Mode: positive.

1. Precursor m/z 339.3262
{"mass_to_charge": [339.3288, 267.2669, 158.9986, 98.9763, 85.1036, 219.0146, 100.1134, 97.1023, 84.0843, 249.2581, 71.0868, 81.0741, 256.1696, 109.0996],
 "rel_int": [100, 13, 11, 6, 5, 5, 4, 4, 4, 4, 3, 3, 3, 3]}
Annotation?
Not annotated. Eluted at 290 s.

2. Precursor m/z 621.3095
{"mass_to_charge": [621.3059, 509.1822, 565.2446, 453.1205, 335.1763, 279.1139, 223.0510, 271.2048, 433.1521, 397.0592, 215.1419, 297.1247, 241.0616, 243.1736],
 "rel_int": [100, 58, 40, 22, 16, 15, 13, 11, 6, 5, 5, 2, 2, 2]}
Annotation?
Candidate ion formulas, none certain: C33H51O7P2+, score 0.10. Eluted at 278 s.

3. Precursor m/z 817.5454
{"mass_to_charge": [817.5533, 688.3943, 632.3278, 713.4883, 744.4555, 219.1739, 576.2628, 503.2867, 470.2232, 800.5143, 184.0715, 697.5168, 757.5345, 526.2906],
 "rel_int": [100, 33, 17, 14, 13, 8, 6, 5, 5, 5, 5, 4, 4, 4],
 "ann": ["precursor", "C40H54N3O7+", "", "", "C44H62N3O7+", "C15H23O+", "", "C26H39N4O6+", "", "", "C7H10N3O3+", "", "C47H71N3O5+•", "C29H40N3O6+"]}
What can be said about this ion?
Ion formula probably C48H73N4O7+. This scan alone may not settle the call. Eluted at 302 s.

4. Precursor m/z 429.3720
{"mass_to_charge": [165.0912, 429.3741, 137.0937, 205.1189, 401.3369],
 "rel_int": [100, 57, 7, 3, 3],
 "ann": ["C10H13O2+", "precursor", "", "", ""]}
What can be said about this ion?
Ion formula C29H49O2+; adduct and structure open. This scan alone may not settle the call. Eluted at 298 s.

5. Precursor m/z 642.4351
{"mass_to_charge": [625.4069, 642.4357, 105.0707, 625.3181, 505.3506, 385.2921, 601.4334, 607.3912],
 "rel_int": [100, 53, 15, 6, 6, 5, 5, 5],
 "ann": ["C38H57O7+", "precursor", "C8H9+", "", "C30H49O6+", "", "", ""]}
What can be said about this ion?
Ion formula probably C38H60NO7+. Eluted at 296 s.
Possible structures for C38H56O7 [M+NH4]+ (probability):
  CCCCCCCCCCCCCCCC(=O)OCC(O)C1OC(c2ccc(C)cc2)OC2COC(c3ccc(C)cc3)OC21 (in silico) 0.10
  none of these 0.90

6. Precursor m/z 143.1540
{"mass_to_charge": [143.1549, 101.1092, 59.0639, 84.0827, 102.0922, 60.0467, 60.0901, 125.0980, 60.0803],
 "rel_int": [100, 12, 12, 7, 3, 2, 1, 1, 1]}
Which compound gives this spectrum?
Ion formula probably C8H19N2+. Another ion of the same compound would help confirm this. Eluted at 295 s.

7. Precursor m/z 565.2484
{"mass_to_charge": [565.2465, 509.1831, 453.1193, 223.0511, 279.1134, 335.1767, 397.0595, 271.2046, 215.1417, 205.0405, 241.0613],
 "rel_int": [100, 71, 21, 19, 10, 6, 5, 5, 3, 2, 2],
 "ann": ["precursor", "C25H35O7P2+", "", "C11H12O3P+", "", "", "C17H19O7P2+", "C19H27O+", "C15H19O+", "", ""]}
What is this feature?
Ion formula probably C29H43O7P2+. Eluted at 280 s.

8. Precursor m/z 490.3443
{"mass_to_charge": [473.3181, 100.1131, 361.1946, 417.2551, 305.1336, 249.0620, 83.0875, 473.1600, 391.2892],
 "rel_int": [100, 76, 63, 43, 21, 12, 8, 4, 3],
 "ann": ["C29H46O3P+", "", "C21H30O3P+", "C25H38O3P+", "", "", "", "", ""]}
What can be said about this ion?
Ion formula probably C29H49NO3P+. Eluted at 276 s.

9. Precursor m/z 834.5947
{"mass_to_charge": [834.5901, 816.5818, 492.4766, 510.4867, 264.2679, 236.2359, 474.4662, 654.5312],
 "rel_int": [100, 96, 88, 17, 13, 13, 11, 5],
 "ann": ["precursor", "C44H82NO12+", "C32H62NO2+", "C32H64NO3+", "C18H34N+", "C16H30N+", "C32H60NO+", "C38H72NO7+"]}
Annotation?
A weak lead: Hex2Cer 32:1;O2, C44H83NO13, [M+H]+. Eluted at 307 s.

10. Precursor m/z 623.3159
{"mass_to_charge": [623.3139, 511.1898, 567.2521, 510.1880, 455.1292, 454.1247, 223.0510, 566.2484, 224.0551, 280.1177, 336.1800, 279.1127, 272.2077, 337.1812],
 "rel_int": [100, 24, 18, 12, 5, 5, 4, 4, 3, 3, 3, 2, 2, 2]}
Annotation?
Ion formula probably C33H51O7P2+. What was isolated is the M+2 isotope of that ion. Eluted at 278 s.

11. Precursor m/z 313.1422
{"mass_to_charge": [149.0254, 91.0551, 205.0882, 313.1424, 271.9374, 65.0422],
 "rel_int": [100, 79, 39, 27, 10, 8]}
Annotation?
Ion formula probably C19H21O4+. This scan alone may not settle the call. Much of the strong signal is not assigned to this ion. Eluted at 301 s.

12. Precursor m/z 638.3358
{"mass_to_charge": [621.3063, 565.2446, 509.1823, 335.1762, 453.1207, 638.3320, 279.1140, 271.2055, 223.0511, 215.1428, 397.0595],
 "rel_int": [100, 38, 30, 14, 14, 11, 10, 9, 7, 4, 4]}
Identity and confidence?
Ion formula probably C33H54NO7P2+. Eluted at 278 s.

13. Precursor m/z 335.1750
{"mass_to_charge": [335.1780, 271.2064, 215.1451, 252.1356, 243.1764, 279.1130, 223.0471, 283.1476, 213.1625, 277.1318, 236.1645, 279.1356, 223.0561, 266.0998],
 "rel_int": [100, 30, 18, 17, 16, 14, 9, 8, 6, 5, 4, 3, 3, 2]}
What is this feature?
Ion formula probably C19H28O3P+. Possibly formed in the source. Eluted at 275 s.

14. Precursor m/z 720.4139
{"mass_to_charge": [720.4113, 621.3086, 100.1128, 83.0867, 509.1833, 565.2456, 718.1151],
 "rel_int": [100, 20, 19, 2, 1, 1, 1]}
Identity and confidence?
Candidate ion formulas, none certain: C39H62NO9S+, score 0.13. Low-mass fragments fit 100.1128 C6H14N+. Eluted at 280 s.

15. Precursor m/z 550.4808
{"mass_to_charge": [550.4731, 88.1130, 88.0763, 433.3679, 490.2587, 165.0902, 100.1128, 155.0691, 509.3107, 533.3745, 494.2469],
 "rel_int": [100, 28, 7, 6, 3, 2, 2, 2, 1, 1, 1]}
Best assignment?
Candidate ion formulas, none certain: C34H64NO4+, score 0.71. Assuming C34H64NO4+: assigned ions: 433.3679 C28H49O3+, 165.0902 C10H13O2+. Eluted at 295 s.

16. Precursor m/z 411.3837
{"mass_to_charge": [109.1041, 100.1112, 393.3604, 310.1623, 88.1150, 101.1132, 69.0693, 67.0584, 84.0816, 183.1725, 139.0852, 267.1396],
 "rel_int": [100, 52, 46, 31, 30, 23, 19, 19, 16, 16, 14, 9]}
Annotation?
Low-mass fragments fit 100.1112 C6H14N+, 84.0816 C5H10N+, 69.0693 C5H9+. Eluted at 275 s.

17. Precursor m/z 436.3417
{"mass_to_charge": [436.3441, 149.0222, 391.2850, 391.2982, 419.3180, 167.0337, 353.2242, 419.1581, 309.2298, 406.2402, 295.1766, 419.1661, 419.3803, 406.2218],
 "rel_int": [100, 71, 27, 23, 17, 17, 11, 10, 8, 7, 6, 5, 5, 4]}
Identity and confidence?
Ion formula C26H46NO4+; adduct and structure open. This scan alone may not settle the call. Eluted at 301 s.

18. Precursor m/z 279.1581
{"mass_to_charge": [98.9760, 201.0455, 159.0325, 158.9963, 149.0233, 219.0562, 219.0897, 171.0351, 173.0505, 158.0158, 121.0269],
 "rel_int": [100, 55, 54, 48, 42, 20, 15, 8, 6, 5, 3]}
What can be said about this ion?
Likely calcium adduct ion: CaC10H27N2O4+. Eluted at 298 s.

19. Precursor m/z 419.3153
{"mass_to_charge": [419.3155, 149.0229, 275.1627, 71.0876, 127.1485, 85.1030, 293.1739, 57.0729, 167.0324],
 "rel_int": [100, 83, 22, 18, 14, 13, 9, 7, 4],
 "ann": ["precursor", "C8H5O3+", "C17H23O3+", "", "C9H19+", "", "C17H25O4+", "", ""]}
What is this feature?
Likely Diisononyl phthalate, CC(C)CCCCCCOC(=O)c1ccccc1C(=O)OCCCCCCC(C)C or a close isomer (C26H42O4, [M+H]+). Class: Benzene and substituted derivatives. Eluted at 289 s.
Possible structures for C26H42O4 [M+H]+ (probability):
  Diisononyl phthalate, CC(C)CCCCCCOC(=O)c1ccccc1C(=O)OCCCCCCC(C)C 0.76
  Bis(3,5,5-trimethylhexyl) phthalate, CC(CCOC(=O)c1ccccc1C(=O)OCCC(C)CC(C)(C)C)CC(C)(C)C 0.08
  none of these 0.16

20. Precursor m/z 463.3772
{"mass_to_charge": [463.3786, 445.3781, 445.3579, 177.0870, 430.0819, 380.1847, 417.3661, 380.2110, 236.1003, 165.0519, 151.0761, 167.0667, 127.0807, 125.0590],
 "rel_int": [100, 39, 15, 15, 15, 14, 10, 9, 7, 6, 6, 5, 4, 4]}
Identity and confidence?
Ion formula C29H51O4+; adduct and structure open. This scan alone may not settle the call. Eluted at 299 s.

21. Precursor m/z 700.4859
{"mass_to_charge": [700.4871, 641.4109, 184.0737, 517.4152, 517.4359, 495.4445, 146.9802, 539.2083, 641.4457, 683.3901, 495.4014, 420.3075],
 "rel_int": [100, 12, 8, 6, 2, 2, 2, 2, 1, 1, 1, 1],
 "ann": ["precursor", "", "", "", "", "C34H57NO+•", "", "", "", "", "", "C23H43NNaO4+"]}
What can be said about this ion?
A weak lead: PC 28:0, C36H72NO8P, [M+Na]+. Eluted at 314 s.

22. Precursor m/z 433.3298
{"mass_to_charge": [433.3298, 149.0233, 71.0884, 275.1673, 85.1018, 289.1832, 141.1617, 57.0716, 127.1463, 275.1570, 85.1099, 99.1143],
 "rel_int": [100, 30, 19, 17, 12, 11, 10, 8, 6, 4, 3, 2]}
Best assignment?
Ion formula C27H45O4+; adduct and structure open. This scan alone may not settle the call. Eluted at 304 s.

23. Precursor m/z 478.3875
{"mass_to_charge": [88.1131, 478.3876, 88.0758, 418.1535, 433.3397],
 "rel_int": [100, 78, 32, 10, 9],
 "ann": ["C5H14N+", "precursor", "C4H10NO+", "", ""]}
Identity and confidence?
Ion formula probably C29H52NO4+. This scan alone may not settle the call. Eluted at 296 s.

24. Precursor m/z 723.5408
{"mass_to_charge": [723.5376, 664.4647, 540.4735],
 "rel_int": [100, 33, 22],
 "ann": ["precursor", "C36H68NNaO6P+", "C34H63NNaO2+"]}
Identity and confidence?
A weak lead: SM 34:2;O2, C39H77N2O6P, [M+Na]+. Eluted at 314 s.

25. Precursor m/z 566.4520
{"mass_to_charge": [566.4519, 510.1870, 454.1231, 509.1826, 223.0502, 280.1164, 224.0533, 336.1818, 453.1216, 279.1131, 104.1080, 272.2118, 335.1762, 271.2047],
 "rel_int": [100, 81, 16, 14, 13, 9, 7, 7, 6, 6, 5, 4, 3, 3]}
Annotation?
Ion formula probably C30H65NO6P+. Eluted at 280 s.

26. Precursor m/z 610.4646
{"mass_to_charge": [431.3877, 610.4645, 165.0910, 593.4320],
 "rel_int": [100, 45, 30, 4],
 "ann": ["C29H51O2+", "precursor", "C10H13O2+", ""]}
What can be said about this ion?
[M+NH4]+ of C35H60O7; a weak lead is Cc1c(C)c2c(c(C)c1OC1OC(CO)C(O)C(O)C1O)CCC(C)(CCCC(C)CCCC(C)CCCC(C)C)O2 or something close to it. Eluted at 296 s.
Possible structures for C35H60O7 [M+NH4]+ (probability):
  Cc1c(C)c2c(c(C)c1OC1OC(CO)C(O)C(O)C1O)CCC(C)(CCCC(C)CCCC(C)CCCC(C)C)O2 0.68
  Cc1c(C)c2c(c(C)c1OC1OC(C(O)CO)C(O)C1O)CCC(C)(CCCC(C)CCCC(C)CCCC(C)C)O2 0.05
  none of these 0.27

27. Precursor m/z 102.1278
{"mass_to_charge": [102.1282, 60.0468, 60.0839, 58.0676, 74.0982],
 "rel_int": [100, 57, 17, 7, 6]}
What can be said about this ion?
Ion formula probably C6H16N+. Eluted at 301 s.

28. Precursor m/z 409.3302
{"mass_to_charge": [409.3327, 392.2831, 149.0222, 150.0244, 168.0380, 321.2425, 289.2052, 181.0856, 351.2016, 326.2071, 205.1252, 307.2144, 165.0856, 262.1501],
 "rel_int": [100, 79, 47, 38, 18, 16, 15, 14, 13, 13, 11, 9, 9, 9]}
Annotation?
Ion formula probably C25H45O4+. This scan alone may not settle the call. Eluted at 295 s.

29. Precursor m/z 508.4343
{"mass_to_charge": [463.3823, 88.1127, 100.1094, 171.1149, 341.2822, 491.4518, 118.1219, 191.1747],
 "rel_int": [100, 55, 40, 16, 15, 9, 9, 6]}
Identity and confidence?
Low-mass fragments fit 118.1219 C6H16NO+, 88.1127 C5H14N+. Eluted at 299 s.

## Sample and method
Organism or sample type: Homo sapiens
Clinical group: scleroderma, low risk of PAH
Method: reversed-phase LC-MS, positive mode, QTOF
Treatment: peak exercise
Material: plasma
Project: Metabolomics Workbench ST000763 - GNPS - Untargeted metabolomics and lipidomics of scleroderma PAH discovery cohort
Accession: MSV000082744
